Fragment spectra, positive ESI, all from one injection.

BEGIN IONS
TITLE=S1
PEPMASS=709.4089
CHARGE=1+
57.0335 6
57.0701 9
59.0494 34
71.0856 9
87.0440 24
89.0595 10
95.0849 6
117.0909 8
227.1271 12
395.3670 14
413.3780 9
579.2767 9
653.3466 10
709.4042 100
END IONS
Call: Mass differences fit C4H8 to 653.3466. Fragments with one fitting formula: 117.0909 C6H13O2+, 95.0849 C7H11+, 89.0595 C4H9O2+, 87.0440 C4H7O2+, 71.0856 C5H11+, 59.0494 C3H7O+, 57.0701 C4H9+, 57.0335 C3H5O+. Formula: undetermined. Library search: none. Observed at 559 s.

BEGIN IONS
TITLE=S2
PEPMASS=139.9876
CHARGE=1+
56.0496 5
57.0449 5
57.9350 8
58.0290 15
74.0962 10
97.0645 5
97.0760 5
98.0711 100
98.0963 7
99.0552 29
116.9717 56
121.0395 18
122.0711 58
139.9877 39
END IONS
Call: Formula: undetermined. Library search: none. Observed at 562 s.

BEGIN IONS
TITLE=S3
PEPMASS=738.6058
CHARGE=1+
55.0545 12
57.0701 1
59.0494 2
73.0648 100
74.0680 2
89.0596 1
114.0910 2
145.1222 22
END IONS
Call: Fragments with one fitting formula: 145.1222 C8H17O2+, 73.0648 C4H9O+, 55.0545 C4H7+. Formula: undetermined. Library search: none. Observed at 554 s.

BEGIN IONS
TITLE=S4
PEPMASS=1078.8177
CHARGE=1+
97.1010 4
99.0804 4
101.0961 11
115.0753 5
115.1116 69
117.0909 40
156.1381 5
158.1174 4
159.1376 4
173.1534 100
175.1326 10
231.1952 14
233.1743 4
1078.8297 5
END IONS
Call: Fragments with one fitting formula: 173.1534 C10H21O2+, 156.1381 C9H18NO+, 117.0909 C6H13O2+, 115.1116 C7H15O+, 115.0753 C6H11O2+, 101.0961 C6H13O+. Formula: undetermined. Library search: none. Observed at 555 s.

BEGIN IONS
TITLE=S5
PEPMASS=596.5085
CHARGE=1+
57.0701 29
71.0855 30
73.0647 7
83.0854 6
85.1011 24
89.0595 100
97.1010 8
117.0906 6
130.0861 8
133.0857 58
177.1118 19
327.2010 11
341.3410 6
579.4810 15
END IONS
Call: [M+NH4]+ of C32H66O8; a weak lead is CCCCCCCCCCCCCCCCCCOCCOCCOCCOCCOCCOCCOCCO or something close to it. Class: Organooxygen compounds. Observed at 563 s.
Annotated peaks: 579.4810 C32H67O8+ (NH3 lost); 327.2010 C14H31O8+; 117.0906 C6H13O2+; 97.1010 C7H13+; 85.1011 C6H13+; 83.0854 C6H11+; 73.0647 C4H9O+; 71.0855 C5H11+; 57.0701 C4H9+
Chance of each structure for C32H66O8 [M+NH4]+: 51% CCCCCCCCCCCCCCCCCCOCCOCCOCCOCCOCCOCCOCCO; 49% something else

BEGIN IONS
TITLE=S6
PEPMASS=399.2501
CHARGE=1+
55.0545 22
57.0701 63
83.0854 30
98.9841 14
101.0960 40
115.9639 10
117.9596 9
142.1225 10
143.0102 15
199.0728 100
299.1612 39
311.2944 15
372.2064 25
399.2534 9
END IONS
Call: [M+H]+ of C18H39O7P, probably Tri(butoxyethyl)phosphate, CCCCOCCOP(=O)(OCCOCCCC)OCCOCCCC. Class: Organic phosphoric acids and derivatives. Observed at 549 s.
Annotated peaks: 399.2534 C18H40O7P+ precursor; 299.1612 C12H28O6P+ from *OP(=O)(OCCOCCCC)OCCOCCCC; 199.0728 C6H16O5P+; 143.0102 C2H8O5P+; 101.0960 C6H13O+ from *CCOCCCC; 98.9841 H4O4P+; 83.0854 C6H11+; 57.0701 C4H9+ from *CCCC; 55.0545 C4H7+
Chance of each structure for C18H39O7P [M+H]+: 77% Tri(butoxyethyl)phosphate, CCCCOCCOP(=O)(OCCOCCCC)OCCOCCCC; 23% something else

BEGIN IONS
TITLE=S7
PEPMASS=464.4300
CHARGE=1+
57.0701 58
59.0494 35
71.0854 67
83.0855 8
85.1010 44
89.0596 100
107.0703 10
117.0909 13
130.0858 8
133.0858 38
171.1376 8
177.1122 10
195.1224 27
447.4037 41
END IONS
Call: [M+NH4]+ of C26H54O5; a weak lead is 2-[2-[2-(2-octadecoxyethoxy)ethoxy]ethoxy]ethanol, CCCCCCCCCCCCCCCCCCOCCOCCOCCOCCO or something close to it. Class: Organooxygen compounds. Observed at 568 s.
Annotated peaks: 447.4037 C26H55O5+ (NH3 lost); 195.1224 C8H19O5+; 171.1376 C10H19O2+; 117.0909 C6H13O2+; 107.0703 C4H11O3+; 85.1010 C6H13+; 83.0855 C6H11+; 71.0854 C5H11+; 59.0494 C3H7O+; 57.0701 C4H9+
Chance of each structure for C26H54O5 [M+NH4]+: 42% 2-[2-[2-(2-octadecoxyethoxy)ethoxy]ethoxy]ethanol, CCCCCCCCCCCCCCCCCCOCCOCCOCCOCCO; 58% something else

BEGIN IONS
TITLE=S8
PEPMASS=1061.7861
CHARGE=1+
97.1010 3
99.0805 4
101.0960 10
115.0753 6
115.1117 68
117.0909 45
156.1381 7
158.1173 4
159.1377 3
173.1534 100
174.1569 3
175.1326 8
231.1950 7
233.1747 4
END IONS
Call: Fragments with one fitting formula: 173.1534 C10H21O2+, 156.1381 C9H18NO+, 117.0909 C6H13O2+, 115.1117 C7H15O+, 115.0753 C6H11O2+, 101.0960 C6H13O+. Formula: undetermined. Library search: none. Observed at 557 s.

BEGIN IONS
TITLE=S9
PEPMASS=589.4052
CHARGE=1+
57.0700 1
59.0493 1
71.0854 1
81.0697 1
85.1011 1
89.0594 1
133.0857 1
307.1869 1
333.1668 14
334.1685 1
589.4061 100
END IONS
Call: Fragments with one fitting formula: 89.0594 C4H9O2+, 85.1011 C6H13+, 71.0854 C5H11+, 59.0493 C3H7O+, 57.0700 C4H9+. Ranked ion formulas (unconfirmed): C33H58NaO7+ (score 0.26, explains 94%). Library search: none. Observed at 559 s.

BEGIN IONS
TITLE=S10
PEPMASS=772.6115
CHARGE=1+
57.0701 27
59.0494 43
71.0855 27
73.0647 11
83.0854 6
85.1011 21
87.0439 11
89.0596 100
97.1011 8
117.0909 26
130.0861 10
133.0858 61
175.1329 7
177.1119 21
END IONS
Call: [M+NH4]+ of C40H82O12; a weak lead is CCCCCCCCCCCCCCCCCCOCCOCCOCCOCCOCCOCCOCCOCCOCCOCCOCCO or something close to it. Class: Organooxygen compounds. Observed at 558 s.
Annotated peaks: 177.1119 C8H17O4+; 175.1329 C9H19O3+; 133.0858 C6H13O3+; 117.0909 C6H13O2+; 97.1011 C7H13+; 89.0596 C4H9O2+; 87.0439 C4H7O2+; 85.1011 C6H13+; 83.0854 C6H11+; 73.0647 C4H9O+; 71.0855 C5H11+; 59.0494 C3H7O+; 57.0701 C4H9+
Chance of each structure for C40H82O12 [M+NH4]+: 56% CCCCCCCCCCCCCCCCCCOCCOCCOCCOCCOCCOCCOCCOCCOCCOCCOCCO; 44% something else

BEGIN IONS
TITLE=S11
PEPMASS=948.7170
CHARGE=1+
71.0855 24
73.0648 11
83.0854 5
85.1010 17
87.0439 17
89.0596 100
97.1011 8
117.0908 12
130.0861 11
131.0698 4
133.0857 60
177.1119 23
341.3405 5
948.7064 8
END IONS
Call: C48H102NO16+; most likely C48H98O16 as [M+NH4]+. No structure assigned. Observed at 551 s.
Annotated peaks: 341.3405 C22H45O2+; 177.1119 C8H17O4+; 133.0857 C6H13O3+; 131.0698 C6H11O3+; 117.0908 C6H13O2+; 97.1011 C7H13+; 89.0596 C4H9O2+; 87.0439 C4H7O2+; 85.1010 C6H13+; 83.0854 C6H11+; 73.0648 C4H9O+; 71.0855 C5H11+
Chance of each structure for C48H98O16 [M+NH4]+: 48% CCCCCCCCCCCCCCCCCCOCCOCCOCCOCCOCCOCCOCCOCCOCCOCCOCCOCCOCCOCCOCCO; 52% something else

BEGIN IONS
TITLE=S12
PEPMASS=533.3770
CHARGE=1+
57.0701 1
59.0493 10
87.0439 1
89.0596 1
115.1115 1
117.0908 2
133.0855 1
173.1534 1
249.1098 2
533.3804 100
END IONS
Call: Fragments with one fitting formula: 173.1534 C10H21O2+, 133.0855 C6H13O3+, 117.0908 C6H13O2+, 115.1115 C7H15O+, 89.0596 C4H9O2+, 87.0439 C4H7O2+, 59.0493 C3H7O+, 57.0701 C4H9+. Formula: undetermined. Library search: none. Observed at 564 s.

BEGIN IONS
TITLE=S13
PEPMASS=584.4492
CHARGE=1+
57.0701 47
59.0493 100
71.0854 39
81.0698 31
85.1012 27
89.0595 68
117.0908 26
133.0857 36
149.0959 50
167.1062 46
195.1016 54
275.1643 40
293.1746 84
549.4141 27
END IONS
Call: C33H62NO7+; most likely C33H58O7 as [M+NH4]+. No structure assigned. This scan alone may not settle the call. Observed at 561 s.
Annotated peaks: 549.4141 C33H57O6+ (H2O + NH3 lost); 293.1746 C17H25O4+; 275.1643 C17H23O3+; 195.1016 C11H15O3+; 167.1062 C10H15O2+; 149.0959 C10H13O+; 117.0908 C6H13O2+; 85.1012 C6H13+; 81.0698 C6H9+; 71.0854 C5H11+; 59.0493 C3H7O+; 57.0701 C4H9+

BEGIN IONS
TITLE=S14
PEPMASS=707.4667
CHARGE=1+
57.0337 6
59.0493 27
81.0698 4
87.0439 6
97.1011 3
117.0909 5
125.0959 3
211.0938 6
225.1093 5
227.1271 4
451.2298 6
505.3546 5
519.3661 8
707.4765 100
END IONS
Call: Fragments with one fitting formula: 125.0959 C8H13O+, 117.0909 C6H13O2+, 97.1011 C7H13+, 87.0439 C4H7O2+, 81.0698 C6H9+, 59.0493 C3H7O+, 57.0337 C3H5O+. Formula: undetermined. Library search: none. Observed at 551 s.

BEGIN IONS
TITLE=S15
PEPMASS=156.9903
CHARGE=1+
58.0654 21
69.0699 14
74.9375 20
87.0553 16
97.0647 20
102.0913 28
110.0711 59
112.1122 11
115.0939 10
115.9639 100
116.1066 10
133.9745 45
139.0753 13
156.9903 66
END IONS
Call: Likely inorganic or metal-containing ion. This scan alone may not settle the call. Observed at 564 s.

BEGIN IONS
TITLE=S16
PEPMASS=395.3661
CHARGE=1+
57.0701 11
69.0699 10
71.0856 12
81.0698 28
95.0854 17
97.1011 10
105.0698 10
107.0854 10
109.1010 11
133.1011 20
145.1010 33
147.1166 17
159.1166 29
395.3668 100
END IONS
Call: C29H47+; most likely C29H50O2 as [M+H-2H2O]+. No structure assigned. Class: Steroids and steroid derivatives. Observed at 556 s.
Annotated peaks: 395.3668 C29H47+ precursor; 159.1166 C12H15+; 147.1166 C11H15+; 145.1010 C11H13+; 133.1011 C10H13+; 109.1010 C8H13+; 107.0854 C8H11+; 105.0698 C8H9+; 97.1011 C7H13+; 95.0854 C7H11+; 81.0698 C6H9+; 71.0856 C5H11+; 69.0699 C5H9+; 57.0701 C4H9+

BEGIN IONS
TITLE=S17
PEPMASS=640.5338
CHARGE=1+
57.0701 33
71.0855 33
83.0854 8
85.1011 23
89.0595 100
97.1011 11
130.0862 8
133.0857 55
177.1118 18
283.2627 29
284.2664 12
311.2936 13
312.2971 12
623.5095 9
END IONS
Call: [M+NH4]+ of C34H70O9; a weak lead is CCCCCCCCCCCCCCCCCCOCCOCCOCCOCCOCCOCCOCCOCCO or something close to it. Class: Organooxygen compounds. Observed at 561 s.
Annotated peaks: 623.5095 C34H71O9+ (NH3 lost); 311.2936 C20H39O2+; 283.2627 C18H35O2+; 97.1011 C7H13+; 85.1011 C6H13+; 83.0854 C6H11+; 71.0855 C5H11+; 57.0701 C4H9+
Chance of each structure for C34H70O9 [M+NH4]+: 59% CCCCCCCCCCCCCCCCCCOCCOCCOCCOCCOCCOCCOCCOCCO; 41% something else

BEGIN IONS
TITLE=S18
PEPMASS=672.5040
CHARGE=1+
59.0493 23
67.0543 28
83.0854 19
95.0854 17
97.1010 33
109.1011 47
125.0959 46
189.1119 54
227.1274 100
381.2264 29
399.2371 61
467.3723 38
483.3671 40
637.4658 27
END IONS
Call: Ion formula probably C37H70NO9+. Observed at 567 s.
Annotated peaks: 637.4658 C37H65O8+ (H2O + NH3 lost); 483.3671 C28H51O6+ (C9H19NO3 lost); 467.3723 C28H51O5+; 399.2371 C21H35O7+; 227.1274 C12H19O4+; 189.1119 C9H17O4+; 125.0959 C8H13O+; 109.1011 C8H13+; 97.1010 C7H13+; 95.0854 C7H11+; 83.0854 C6H11+; 67.0543 C5H7+; 59.0493 C3H7O+

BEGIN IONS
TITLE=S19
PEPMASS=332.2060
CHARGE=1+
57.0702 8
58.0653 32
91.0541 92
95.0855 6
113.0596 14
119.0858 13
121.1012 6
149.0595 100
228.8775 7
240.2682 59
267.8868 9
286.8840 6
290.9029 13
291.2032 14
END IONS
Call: Ion formula probably C16H30NO6+. This spectrum alone may not be enough to confirm it. Observed at 562 s.
Annotated peaks: 149.0595 C9H9O2+ (C7H21NO4 lost); 121.1012 C9H13+; 119.0858 C9H11+; 113.0596 C6H9O2+; 95.0855 C7H11+; 91.0541 C7H7+; 58.0653 C3H8N+; 57.0702 C4H9+

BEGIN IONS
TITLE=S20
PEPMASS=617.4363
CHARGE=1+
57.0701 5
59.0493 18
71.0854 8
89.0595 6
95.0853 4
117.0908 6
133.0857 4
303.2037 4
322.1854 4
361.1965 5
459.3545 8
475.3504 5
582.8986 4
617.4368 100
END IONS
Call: Fragments with one fitting formula: 133.0857 C6H13O3+, 117.0908 C6H13O2+, 95.0853 C7H11+, 89.0595 C4H9O2+, 71.0854 C5H11+, 59.0493 C3H7O+, 57.0701 C4H9+. Ranked ion formulas (unconfirmed): C32H61N2O9+ (score 0.10, explains 91%). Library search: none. Observed at 567 s.

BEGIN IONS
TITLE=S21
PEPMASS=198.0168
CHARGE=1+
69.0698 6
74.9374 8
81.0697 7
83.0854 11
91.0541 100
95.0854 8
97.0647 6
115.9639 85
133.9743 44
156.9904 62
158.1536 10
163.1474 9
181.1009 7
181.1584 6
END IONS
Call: Formula: undetermined. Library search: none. Observed at 562 s.

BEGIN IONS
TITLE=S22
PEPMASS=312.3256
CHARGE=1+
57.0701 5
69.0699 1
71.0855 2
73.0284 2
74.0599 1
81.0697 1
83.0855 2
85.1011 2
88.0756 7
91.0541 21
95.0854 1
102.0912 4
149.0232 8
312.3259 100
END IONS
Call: The ion is C20H42NO+. Observed at 550 s.

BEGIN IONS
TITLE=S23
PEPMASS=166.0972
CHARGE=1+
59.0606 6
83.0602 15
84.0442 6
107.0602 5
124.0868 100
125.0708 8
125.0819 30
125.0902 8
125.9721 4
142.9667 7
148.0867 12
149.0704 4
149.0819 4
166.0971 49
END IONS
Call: C8H12N3O+; most likely C8H11N3O as [M+H]+. No structure assigned. Observed at 562 s.
Annotated peaks: 166.0971 C8H12N3O+ precursor; 148.0867 C8H10N3+ (H2O lost); 125.0708 C6H9N2O+ (C2H3N lost); 124.0868 C6H10N3+ (C2H2O lost); 107.0602 C6H7N2+ (C2H5NO lost); 84.0442 C4H6NO+ (C4H6N2 lost); 83.0602 C4H7N2+ (C4H5NO lost); 59.0606 C2H7N2+ (C6H5NO lost)
Chance of each structure for C8H11N3O [M+H]+: 9% N-(2,5-dimethylpyrimidin-4-yl)acetamide, CC(=O)Nc1nc(C)ncc1C (in silico); 4% CC(=O)Nc1cnc(C)nc1C (in silico); 4% CC(=O)Nc1nc(C)cnc1C (in silico); 83% something else

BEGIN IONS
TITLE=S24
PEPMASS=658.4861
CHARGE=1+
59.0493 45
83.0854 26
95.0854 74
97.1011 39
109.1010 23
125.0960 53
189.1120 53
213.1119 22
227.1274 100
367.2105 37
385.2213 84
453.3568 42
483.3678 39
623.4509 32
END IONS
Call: Ion formula probably C36H68NO9+. Observed at 558 s.
Annotated peaks: 623.4509 C36H63O8+ (H2O + NH3 lost); 483.3678 C28H51O6+ (C8H17NO3 lost); 453.3568 C27H49O5+; 385.2213 C20H33O7+; 227.1274 C12H19O4+; 213.1119 C11H17O4+; 189.1120 C9H17O4+; 125.0960 C8H13O+; 109.1010 C8H13+; 97.1011 C7H13+; 95.0854 C7H11+; 83.0854 C6H11+; 59.0493 C3H7O+

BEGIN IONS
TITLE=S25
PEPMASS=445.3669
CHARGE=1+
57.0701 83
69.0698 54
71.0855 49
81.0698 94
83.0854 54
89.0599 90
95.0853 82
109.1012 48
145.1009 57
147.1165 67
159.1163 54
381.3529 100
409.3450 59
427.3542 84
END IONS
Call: C29H49O3+; most likely C29H48O3 as [M+H]+. No structure assigned. Class: Steroids and steroid derivatives. Observed at 552 s.
Annotated peaks: 409.3450 C29H45O+ (2 H2O lost); 159.1163 C12H15+; 147.1165 C11H15+; 145.1009 C11H13+; 109.1012 C8H13+; 95.0853 C7H11+; 83.0854 C6H11+; 81.0698 C6H9+; 71.0855 C5H11+; 69.0698 C5H9+; 57.0701 C4H9+
Chance of each structure for C29H48O3 [M+H]+: 9% CCC(CCC(C)C1CCC2C3CC=C4CC(O)CCC4(C)C3CCC12C(=O)O)C(C)C (in silico); 4% CC(=O)OC1CCC2(C)C(C1)C(=O)CC1C2CCC2(C)C(C(C)CCCC(C)C)CCC12; 87% something else

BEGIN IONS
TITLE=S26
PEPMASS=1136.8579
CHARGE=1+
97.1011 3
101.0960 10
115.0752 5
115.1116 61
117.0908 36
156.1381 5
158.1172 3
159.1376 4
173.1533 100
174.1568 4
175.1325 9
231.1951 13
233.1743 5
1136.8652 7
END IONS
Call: Fragments with one fitting formula: 173.1533 C10H21O2+, 156.1381 C9H18NO+, 117.0908 C6H13O2+, 115.1116 C7H15O+, 101.0960 C6H13O+. Formula: undetermined. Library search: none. Observed at 569 s.

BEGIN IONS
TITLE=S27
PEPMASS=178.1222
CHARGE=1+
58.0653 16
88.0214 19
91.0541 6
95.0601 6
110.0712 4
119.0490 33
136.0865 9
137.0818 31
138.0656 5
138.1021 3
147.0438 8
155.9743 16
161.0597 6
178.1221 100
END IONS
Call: C11H16NO+; most likely C11H16NO as [M]+. No structure assigned. Observed at 564 s.

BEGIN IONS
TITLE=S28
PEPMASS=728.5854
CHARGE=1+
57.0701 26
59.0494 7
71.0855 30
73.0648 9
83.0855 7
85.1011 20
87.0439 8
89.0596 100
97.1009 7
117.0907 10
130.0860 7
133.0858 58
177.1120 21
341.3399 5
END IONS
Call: [M+NH4]+ of C38H78O11; a weak lead is CCCCCCCCCCCCCCCCCCOCCOCCOCCOCCOCCOCCOCCOCCOCCOCCO or something close to it. Class: Organooxygen compounds. Observed at 559 s.
Annotated peaks: 341.3399 C22H45O2+; 117.0907 C6H13O2+; 97.1009 C7H13+; 87.0439 C4H7O2+; 85.1011 C6H13+; 83.0855 C6H11+; 73.0648 C4H9O+; 71.0855 C5H11+; 59.0494 C3H7O+; 57.0701 C4H9+
Chance of each structure for C38H78O11 [M+NH4]+: 68% CCCCCCCCCCCCCCCCCCOCCOCCOCCOCCOCCOCCOCCOCCOCCOCCO; 32% something else

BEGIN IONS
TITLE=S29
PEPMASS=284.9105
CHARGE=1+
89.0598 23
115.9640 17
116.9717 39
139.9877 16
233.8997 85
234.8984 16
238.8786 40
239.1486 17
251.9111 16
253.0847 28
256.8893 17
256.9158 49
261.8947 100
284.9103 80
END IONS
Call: Likely inorganic or metal-containing ion. Observed at 559 s.

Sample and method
Source given for the study: built environment
Mass spectrometer: Q Exactive
Surface location: elevatorFloor
Setting: teaching building
Extract: 50% ethanol
Method: C18 positive ESI Q Exactive Plus
Material: cloth surface swab
Study: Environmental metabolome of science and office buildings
Keywords: built environment
Repository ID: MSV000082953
